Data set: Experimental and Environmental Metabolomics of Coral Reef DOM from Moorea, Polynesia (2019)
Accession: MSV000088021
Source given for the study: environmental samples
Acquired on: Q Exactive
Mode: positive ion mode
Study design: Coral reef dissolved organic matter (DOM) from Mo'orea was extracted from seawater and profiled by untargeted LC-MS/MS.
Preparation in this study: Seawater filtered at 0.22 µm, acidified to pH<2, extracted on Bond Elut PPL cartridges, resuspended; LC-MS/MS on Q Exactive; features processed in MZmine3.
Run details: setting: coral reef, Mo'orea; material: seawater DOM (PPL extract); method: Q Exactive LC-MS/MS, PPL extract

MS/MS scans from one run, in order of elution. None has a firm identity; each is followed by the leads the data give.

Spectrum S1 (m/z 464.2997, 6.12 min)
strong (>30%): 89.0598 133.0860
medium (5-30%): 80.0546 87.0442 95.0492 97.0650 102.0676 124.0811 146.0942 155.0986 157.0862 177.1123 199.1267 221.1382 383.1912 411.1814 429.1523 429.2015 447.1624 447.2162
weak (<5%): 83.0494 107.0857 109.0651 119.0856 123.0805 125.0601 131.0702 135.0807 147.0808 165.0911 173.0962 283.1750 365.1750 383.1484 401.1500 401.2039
Low-mass fragments fit 133.0860 C6H13O3+, 97.0650 C6H9O+, 95.0492 C6H7O+, 89.0598 C4H9O2+, 87.0442 C4H7O2+. Commonly read as 133.0860 (polyethylene glycol unit), 89.0598 (polyethylene glycol unit), though other structures fit. Candidate ion formulas, none certain: C26H42NO6+, score 0.13.

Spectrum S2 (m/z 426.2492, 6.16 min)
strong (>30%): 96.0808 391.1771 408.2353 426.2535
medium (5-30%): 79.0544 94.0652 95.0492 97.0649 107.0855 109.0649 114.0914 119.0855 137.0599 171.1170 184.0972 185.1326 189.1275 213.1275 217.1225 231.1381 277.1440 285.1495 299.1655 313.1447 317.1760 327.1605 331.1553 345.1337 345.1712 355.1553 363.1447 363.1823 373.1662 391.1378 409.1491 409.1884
Ion formula probably C22H36NO7+. This scan alone may not settle the call.

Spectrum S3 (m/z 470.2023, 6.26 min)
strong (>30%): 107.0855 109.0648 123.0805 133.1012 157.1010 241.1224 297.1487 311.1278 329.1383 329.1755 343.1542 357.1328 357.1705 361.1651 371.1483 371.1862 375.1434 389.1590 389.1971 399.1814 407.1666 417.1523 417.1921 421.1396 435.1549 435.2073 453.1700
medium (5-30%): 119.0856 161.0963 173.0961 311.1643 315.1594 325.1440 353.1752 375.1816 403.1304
Fragments: 389.1590 C21H25O7+, 375.1434 C20H23O7+, 357.1328 C20H21O6+, 343.1542 C20H23O5+. Ion formula probably C22H32NO10+.
